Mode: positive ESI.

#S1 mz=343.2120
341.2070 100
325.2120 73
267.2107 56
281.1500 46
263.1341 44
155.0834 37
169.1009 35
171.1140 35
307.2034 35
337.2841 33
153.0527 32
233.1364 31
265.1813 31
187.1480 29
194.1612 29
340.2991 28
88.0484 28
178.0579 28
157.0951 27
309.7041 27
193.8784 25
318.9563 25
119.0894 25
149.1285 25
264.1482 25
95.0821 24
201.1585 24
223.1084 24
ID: Tentative composition C18H31O6+. The call may need more than this one scan. Retention time: 362 s.

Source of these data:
Organism: Cyanobacteria
MS platform: maXis
Preparation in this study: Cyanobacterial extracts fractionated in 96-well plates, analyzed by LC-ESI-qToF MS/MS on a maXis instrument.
Method: LC-ESI-qToF MS/MS, maXis
Dataset: Cyanobacteria
